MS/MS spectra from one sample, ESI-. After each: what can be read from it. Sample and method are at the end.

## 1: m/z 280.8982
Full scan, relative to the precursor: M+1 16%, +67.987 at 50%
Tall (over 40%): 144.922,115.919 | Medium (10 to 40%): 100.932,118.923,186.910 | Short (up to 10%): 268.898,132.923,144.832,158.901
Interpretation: Reads as inorganic or metal-containing ion. Elutes at 2003 s. CE 21.5.

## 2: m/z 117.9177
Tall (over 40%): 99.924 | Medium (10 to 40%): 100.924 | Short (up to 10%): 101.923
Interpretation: Reads as inorganic or metal-containing ion. A better scan would help confirm this. The spectrum may be mixed. Elutes at 2003 s. CE 21.5.

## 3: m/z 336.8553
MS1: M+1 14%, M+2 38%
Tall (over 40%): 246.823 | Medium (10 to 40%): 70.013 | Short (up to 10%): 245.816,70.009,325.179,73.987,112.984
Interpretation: Reads as inorganic or metal-containing ion. Elutes at 2001 s. CE 21.5.

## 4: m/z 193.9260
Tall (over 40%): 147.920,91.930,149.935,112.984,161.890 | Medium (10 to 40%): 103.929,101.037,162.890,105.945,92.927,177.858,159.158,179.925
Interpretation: Reads as inorganic or metal-containing ion. The spectrum may be mixed. Elutes at 2002 s. CE 21.5.

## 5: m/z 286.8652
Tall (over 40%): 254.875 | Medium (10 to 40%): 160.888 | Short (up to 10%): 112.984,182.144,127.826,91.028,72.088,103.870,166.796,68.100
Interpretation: Reads as inorganic or metal-containing ion. A better scan would help confirm this. Elutes at 2000 s. CE 21.5.

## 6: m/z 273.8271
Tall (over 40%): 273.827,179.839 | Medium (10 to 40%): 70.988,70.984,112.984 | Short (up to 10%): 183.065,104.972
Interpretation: Reads as inorganic or metal-containing ion. Elutes at 2000 s. CE 21.5.

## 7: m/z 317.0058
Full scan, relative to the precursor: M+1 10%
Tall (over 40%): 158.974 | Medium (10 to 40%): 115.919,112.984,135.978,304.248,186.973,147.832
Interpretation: Reads as inorganic or metal-containing ion. A better scan would help confirm this. Elutes at 2001 s. CE 21.5.

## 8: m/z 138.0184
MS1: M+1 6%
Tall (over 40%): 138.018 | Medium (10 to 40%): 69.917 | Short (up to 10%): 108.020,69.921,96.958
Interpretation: Reads as inorganic or metal-containing ion. Elutes at 2000 s. CE 21.5.

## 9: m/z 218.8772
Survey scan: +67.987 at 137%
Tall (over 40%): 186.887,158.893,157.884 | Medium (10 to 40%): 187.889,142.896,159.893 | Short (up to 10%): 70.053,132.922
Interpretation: Reads as inorganic or metal-containing ion. Elutes at 2003 s. CE 21.5.

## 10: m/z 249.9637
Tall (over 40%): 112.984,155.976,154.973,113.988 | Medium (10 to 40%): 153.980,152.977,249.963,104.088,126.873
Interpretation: Reads as inorganic or metal-containing ion. The spectrum may be mixed. Elutes at 2002 s. CE 21.5.

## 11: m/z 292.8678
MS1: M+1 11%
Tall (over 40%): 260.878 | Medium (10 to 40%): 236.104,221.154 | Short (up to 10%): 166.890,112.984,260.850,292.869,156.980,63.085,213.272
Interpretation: Reads as inorganic or metal-containing ion. Elutes at 2002 s. CE 21.5.

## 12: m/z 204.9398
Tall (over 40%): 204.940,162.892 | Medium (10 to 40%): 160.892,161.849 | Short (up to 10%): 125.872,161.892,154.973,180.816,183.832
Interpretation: Reads as inorganic or metal-containing ion. Elutes at 2001 s. CE 21.5.

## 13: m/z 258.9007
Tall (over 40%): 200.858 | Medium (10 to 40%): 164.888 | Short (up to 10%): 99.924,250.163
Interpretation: Reads as inorganic or metal-containing ion. A better scan would help confirm this. Elutes at 2001 s. CE 21.5.

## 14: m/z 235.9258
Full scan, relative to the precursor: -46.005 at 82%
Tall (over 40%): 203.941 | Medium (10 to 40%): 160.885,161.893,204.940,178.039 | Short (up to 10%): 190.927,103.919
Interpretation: Reads as inorganic or metal-containing ion. Elutes at 2002 s. CE 21.5.

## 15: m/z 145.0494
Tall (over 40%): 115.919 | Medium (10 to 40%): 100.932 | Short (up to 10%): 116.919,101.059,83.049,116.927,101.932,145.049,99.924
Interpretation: Reads as inorganic or metal-containing ion. The spectrum may be mixed. Elutes at 2001 s. CE 21.5.

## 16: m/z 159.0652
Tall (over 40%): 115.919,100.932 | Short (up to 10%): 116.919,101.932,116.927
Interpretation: Reads as inorganic or metal-containing ion. The spectrum may be mixed. Elutes at 2004 s. CE 21.5.

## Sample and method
Source: Solanum lycopersicum
Acquired on: Thermo Q Exactive Plus Orbitrap
Strain: Moneymaker
Material: roots
Extract: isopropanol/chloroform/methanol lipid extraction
Method: C30 reversed phase, negative mode
Treatment: hypoxia (48 h waterlogging)
Sample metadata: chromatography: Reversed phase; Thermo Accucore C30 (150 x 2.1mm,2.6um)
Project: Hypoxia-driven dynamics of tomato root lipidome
